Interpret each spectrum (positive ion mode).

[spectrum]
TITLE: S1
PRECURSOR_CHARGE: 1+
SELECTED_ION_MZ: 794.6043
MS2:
95.0857:776 [C7H11+]; 97.1014:2129 [C7H13+]; 109.1016:484 [C8H13+]; 111.1171:1294 [C8H15+]; 120.9664:734;
123.1171:301; 125.1329:347; 146.9822:8695 [C2H5NaO4P+]; 164.0089:918 [C2H8NNaO4P+]; 184.0739:4257;
589.5570:6318 [C39H73O3+]; 611.5388:3881 [C39H72NaO3+]; 630.5554:512; 631.5578:317; 652.5379:781;
653.5509:3166; 735.5319:9999 [C41H77NaO7P+ (loss of C3H9N)]; 794.6052:1150 [C44H86NNaO7P+ (precursor)]
Call: A weak lead: PC O-36:2, C44H86NO7P, [M+Na]+. It comes off at 1312 s.

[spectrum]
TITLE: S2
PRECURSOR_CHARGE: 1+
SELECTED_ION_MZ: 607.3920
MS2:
439.2050:2040 [C26H32O4P+]; 495.2679:9999 [C30H40O4P+]; 551.3309:3098 [C34H48O4P+ (loss of C4H8)]
Call: C38H56O4P+; most likely C38H55O4P as [M+H]+. No structure assigned. Class: Organic phosphoric acids and derivatives. It comes off at 1286 s.
Ranked candidates for C38H55O4P [M+H]+: CC(C)(C)c1ccc(OP(=O)(Oc2ccc(C(C)(C)C)cc2C(C)(C)C)Oc2ccc(C(C)(C)C)cc2C(C)(C)C)cc1 (in silico) (0.16); (2-tert-butylphenyl) bis(2,4-ditert-butylphenyl) phosphate, CC(C)(C)c1ccc(OP(=O)(Oc2ccccc2C(C)(C)C)Oc2ccc(C(C)(C)C)cc2C(C)(C)C)c(C(C)(C)C)c1 (0.04); not listed (0.80)

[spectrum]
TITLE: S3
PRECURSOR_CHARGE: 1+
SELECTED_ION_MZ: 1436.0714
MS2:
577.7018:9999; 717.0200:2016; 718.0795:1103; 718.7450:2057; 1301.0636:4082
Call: Ion formula probably C78H153N2O16P2+. Another ion of the same compound would help confirm this. Much of the strong signal is not assigned to this ion. It comes off at 1262 s.

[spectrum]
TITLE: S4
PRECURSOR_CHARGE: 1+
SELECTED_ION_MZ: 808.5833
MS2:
146.9822:9999 [C2H5NaO4P+]; 184.0739:338; 265.2536:430 [C18H33O+]; 467.2547:679 [C23H41NaO6P+]; 603.5366:4433 [C39H71O4+];
625.5185:7709; 749.5112:2352 [C41H75NaO8P+ (loss of C3H9N)]; 808.5846:969 [C44H84NNaO8P+ (precursor)]
Call: C44H84NNaO8P+; most likely C44H84NO8P as [M+Na]+. No structure assigned. Class: Glycerophospholipids. It comes off at 1246 s.

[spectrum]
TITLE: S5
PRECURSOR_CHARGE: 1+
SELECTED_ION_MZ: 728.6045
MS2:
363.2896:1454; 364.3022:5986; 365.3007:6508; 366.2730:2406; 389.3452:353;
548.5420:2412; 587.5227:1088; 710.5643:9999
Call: Ion formula probably C42H82NO8+. A better scan would help confirm this. It comes off at 1272 s.

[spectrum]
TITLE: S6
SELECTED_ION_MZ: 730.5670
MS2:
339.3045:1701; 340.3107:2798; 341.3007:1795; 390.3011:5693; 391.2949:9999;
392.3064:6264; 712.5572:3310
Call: Ion formula probably C41H79NO7P+. What was isolated is the M+2 isotope of that ion. It comes off at 1321 s.

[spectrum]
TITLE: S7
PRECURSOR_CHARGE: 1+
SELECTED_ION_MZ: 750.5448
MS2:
184.0745:2978 [C5H15NO4P+]; 185.0909:713; 359.3185:2837 [C24H41NO+•]; 392.3454:9999; 626.6887:503;
732.5905:1659
Call: A weak lead: PE 38:4, C43H78NO8P, [M+H-H2O]+. A better scan would help confirm this. It comes off at 1259 s.

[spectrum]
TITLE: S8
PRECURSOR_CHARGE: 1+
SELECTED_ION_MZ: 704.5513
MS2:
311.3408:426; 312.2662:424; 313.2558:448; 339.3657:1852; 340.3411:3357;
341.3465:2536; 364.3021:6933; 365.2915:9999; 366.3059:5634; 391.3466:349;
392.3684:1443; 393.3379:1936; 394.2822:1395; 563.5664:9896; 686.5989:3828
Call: Ion formula probably C39H77NO7P+. What was isolated is the M+2 isotope of that ion. It comes off at 1322 s.

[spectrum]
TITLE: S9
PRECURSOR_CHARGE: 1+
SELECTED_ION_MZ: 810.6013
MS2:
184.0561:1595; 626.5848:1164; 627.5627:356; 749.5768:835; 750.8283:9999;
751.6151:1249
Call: Ion formula probably C46H85NO8P+. A better scan would help confirm this. Much of the strong signal is not assigned to this ion. It comes off at 1249 s.

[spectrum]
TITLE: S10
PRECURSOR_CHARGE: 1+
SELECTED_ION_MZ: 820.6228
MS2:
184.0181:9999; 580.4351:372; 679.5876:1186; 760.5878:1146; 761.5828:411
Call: Ion formula probably C48H87NO7P+. A better scan would help confirm this. Much of the strong signal is not assigned to this ion. It comes off at 1289 s.

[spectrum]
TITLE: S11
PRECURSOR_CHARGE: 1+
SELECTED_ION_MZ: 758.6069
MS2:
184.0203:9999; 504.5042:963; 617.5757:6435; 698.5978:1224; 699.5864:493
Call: Ion formula probably C43H85NO7P+. A better scan would help confirm this. Much of the strong signal is not assigned to this ion. It comes off at 1323 s.

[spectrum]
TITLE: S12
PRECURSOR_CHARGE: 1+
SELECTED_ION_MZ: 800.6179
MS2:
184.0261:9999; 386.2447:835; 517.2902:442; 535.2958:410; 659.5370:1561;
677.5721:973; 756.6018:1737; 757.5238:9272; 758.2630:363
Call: Ion formula probably C45H87NO8P+. Much of the strong signal is not assigned to this ion. It comes off at 1308 s.

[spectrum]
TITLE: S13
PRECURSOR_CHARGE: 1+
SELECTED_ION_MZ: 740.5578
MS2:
95.0859:696 [C7H11+]; 97.0652:527 [C6H9O+]; 97.1015:378; 109.1016:490 [C8H13+]; 120.9666:334;
121.1017:461 [C9H13+]; 135.1174:442 [C10H15+]; 146.9824:9999 [C2H5NaO4P+]; 164.0091:623 [C2H8NNaO4P+]; 279.2695:3435 [C19H35O+];
535.5108:2306 [C35H67O3+]; 557.4926:1166; 577.5217:518 [C37H69O4+]; 599.5043:540; 681.4860:6445 [C37H71NaO7P+ (loss of C3H9N)];
740.5594:973 [C40H80NNaO7P+ (precursor)]
Call: C40H80NNaO7P+; most likely C40H80NO7P as [M+Na]+. No structure assigned. Class: Glycerophospholipids. It comes off at 1284 s.

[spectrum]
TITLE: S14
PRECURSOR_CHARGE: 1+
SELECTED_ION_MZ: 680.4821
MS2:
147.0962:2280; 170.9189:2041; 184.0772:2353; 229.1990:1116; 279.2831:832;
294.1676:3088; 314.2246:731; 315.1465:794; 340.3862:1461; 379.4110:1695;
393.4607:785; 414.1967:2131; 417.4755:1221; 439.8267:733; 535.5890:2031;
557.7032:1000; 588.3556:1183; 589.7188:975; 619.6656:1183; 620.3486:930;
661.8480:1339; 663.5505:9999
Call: Ion formula probably C42H67NO4P+. Another ion of the same compound would help confirm this. Much of the strong signal is not assigned to this ion. It comes off at 1281 s.

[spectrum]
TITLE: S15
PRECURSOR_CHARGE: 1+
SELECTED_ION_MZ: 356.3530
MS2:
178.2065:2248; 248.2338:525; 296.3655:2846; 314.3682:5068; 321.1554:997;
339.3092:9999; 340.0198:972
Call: Ion formula C22H46NO2+; adduct and structure open. Much of the strong signal is not assigned to this ion. It comes off at 1285 s.

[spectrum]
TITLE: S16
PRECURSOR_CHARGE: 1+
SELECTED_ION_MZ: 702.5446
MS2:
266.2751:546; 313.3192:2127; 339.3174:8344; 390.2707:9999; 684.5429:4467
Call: Ion formula probably C39H77NO7P+. A better scan would help confirm this. It comes off at 1311 s.

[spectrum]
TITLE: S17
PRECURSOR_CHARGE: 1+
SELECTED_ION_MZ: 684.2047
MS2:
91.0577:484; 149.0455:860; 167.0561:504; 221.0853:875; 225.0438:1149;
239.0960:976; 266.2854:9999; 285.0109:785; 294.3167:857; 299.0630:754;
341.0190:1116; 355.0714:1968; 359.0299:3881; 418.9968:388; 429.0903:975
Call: Likely siloxane background ion. It comes off at 1319 s.

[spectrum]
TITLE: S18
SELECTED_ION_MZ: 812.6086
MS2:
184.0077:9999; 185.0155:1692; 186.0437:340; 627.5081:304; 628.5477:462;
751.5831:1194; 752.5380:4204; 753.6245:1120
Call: Ion formula probably C46H85NO8P+. What was isolated is the M+2 isotope of that ion. It comes off at 1253 s.

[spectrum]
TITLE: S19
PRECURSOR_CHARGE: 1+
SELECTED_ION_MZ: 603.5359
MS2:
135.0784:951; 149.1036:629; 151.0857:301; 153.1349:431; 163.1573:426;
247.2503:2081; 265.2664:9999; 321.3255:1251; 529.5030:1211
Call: Ion formula C39H71O4+; adduct and structure open. A better scan would help confirm this. Much of the strong signal is not assigned to this ion. It comes off at 1277 s.

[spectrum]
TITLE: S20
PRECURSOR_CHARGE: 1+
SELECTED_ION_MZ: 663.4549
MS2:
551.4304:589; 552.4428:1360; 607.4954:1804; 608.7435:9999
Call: Ion formula C42H64O4P+; adduct and structure open. A better scan would help confirm this. Much of the strong signal is not assigned to this ion. It comes off at 1279 s.

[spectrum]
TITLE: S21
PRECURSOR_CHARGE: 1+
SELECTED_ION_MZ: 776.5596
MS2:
387.3139:4543 [C25H41NO2+•]; 390.3024:9999 [C24H40NO3+]; 635.5775:325; 758.5909:1335
Call: Ion formula C45H79NO7P+; adduct and structure open. Class: Glycerophospholipids. A better scan would help confirm this. It comes off at 1235 s.

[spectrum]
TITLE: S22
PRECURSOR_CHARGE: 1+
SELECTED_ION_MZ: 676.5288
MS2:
313.3110:2517 [C20H41O2+]; 364.3234:9999 [C23H42NO2+]; 392.3343:2575; 658.5757:1560
Call: Ion formula probably C37H75NO7P+. A better scan would help confirm this. It comes off at 1312 s.

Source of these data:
Source: Homo sapiens
Instrument: LTQ Orbitrap Velos
This injection: material: cells; strain: HEK293T; treatment: viral protein ORF3a plasmid; time: 48 h
Title: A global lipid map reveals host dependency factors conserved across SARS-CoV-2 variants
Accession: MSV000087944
